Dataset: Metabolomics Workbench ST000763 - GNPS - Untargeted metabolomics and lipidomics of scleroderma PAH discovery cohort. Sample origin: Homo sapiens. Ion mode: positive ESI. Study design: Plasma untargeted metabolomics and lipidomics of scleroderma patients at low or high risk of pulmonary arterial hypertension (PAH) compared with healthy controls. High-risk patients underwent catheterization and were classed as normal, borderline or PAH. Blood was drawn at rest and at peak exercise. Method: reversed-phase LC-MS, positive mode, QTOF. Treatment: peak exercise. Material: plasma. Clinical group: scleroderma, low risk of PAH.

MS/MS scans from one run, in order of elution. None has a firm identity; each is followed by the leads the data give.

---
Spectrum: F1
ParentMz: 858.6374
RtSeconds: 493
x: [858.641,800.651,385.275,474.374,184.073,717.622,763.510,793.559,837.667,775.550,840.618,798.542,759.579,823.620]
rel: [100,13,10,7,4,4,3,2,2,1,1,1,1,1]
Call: Tentative composition C51H89NO7P+.
Peak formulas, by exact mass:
184.073: C5H15NO4P+
385.275: C25H37O3+
717.622: C49H81O3+ loss of C2H8NO4P
775.550: C45H78NO7P+•
858.641: precursor

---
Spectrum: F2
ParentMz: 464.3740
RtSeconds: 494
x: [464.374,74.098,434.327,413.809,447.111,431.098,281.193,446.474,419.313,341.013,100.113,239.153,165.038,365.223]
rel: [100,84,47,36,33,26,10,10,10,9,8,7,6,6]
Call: Tentative composition C28H50NO4+. This scan alone may not settle the call.

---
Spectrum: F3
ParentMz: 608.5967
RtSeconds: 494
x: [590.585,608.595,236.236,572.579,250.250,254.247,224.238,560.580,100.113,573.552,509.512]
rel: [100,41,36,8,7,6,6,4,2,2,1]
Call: A weak lead: Cer 39:1;O2, C39H77NO3, [M+H]+.
Peak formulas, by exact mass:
224.238: C15H30N+
236.236: C16H30N+
254.247: C16H32NO+
560.580: C38H74NO+ loss of CH4O2
572.579: C39H74NO+ loss of 2 H2O
590.585: C39H76NO2+ loss of H2O
608.595: precursor

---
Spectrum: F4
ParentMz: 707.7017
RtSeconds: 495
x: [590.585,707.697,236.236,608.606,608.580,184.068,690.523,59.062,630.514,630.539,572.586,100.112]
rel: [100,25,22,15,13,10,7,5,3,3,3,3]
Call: Formula candidates: C45H91N2O3+ (49% of fragment height). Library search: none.

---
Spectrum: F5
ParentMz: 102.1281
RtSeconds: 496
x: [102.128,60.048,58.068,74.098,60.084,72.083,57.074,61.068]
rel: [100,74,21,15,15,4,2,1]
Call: Tentative composition C6H16N+. Some main peaks are unassigned, so the spectrum may be mixed.

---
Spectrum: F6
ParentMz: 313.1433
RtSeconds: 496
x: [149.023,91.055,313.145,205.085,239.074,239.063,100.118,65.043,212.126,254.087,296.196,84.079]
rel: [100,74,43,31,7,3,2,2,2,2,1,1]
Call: Likely Benzyl butyl phthalate, CCCCOC(=O)c1ccccc1C(=O)OCc1ccccc1 or a close isomer (C19H20O4, [M+H]+). Class: Benzene and substituted derivatives.
Possible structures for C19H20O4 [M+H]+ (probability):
Benzyl butyl phthalate, CCCCOC(=O)c1ccccc1C(=O)OCc1ccccc1 0.45
not listed 0.55
Peak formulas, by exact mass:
91.055: C7H7+
149.023: C8H5O3+ loss of C11H16O
205.085: C12H13O3+ loss of C7H8O
313.145: precursor

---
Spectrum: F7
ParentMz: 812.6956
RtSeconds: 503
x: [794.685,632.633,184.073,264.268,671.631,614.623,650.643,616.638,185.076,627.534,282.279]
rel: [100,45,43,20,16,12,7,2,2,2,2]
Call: Losses from the precursor: H2O to 794.685, C6H12O6 to 632.633. Formula: undetermined. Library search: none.

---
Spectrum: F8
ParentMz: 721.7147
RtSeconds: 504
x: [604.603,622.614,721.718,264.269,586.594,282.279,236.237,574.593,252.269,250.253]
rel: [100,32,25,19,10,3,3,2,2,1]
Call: Formula candidates: C46H93N2O3+ (90% of fragment height). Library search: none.

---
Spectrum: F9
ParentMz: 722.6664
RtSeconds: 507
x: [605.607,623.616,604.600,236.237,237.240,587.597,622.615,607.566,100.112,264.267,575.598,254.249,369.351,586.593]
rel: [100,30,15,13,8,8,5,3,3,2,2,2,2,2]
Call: Tentative composition C45H88NO5+.

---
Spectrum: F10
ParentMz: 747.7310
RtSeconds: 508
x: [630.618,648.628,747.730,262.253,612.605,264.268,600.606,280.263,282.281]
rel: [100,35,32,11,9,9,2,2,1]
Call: A weak lead: Cer 48:3;O2, C48H91NO3, [M+NH4]+.
Peak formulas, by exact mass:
262.253: C18H32N+
264.268: C18H34N+
630.618: C42H80NO2+ loss of C6H15NO
648.628: C42H82NO3+ loss of C6H13N
747.730: precursor

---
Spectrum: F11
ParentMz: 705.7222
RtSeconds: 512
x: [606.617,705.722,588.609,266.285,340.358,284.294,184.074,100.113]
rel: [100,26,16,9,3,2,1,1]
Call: Formula candidates: C46H93N2O2+ (90% of fragment height). The first would be C46H92N2O2 as [M+H]+. Under C46H93N2O2+: fragments: 606.617 C40H80NO2+, 588.609 C40H78NO+, 266.285 C18H36N+. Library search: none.

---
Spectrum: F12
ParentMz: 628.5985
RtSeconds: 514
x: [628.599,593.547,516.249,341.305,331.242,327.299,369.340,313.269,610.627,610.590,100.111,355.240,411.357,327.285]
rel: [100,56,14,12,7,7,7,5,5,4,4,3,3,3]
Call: Ion formula C40H79NNaO2+; adduct and structure open. Another ion of the same compound would help confirm this.

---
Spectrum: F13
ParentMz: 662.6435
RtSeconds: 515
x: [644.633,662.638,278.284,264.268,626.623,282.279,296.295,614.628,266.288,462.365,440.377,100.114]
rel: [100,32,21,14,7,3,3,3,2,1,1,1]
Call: A weak lead: Cer 43:2;O2, C43H83NO3, [M+H]+.
Peak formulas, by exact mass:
264.268: C18H34N+
278.284: C19H36N+
626.623: C43H80NO+ loss of 2 H2O
644.633: C43H82NO2+ loss of H2O
662.638: precursor

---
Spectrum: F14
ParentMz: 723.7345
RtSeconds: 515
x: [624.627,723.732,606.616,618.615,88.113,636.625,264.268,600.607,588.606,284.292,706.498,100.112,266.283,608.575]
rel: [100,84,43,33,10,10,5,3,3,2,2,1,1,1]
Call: Formula candidates: C46H95N2O3+ (52% of fragment height). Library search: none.

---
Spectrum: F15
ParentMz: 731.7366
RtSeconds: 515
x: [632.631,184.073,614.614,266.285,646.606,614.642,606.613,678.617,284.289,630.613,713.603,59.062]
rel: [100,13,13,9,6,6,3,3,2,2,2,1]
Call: Formula candidates: C48H95N2O2+ (48% of fragment height). Under C48H95N2O2+: main product ions: 632.631 C42H82NO2+, 266.285 C18H36N+. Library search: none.
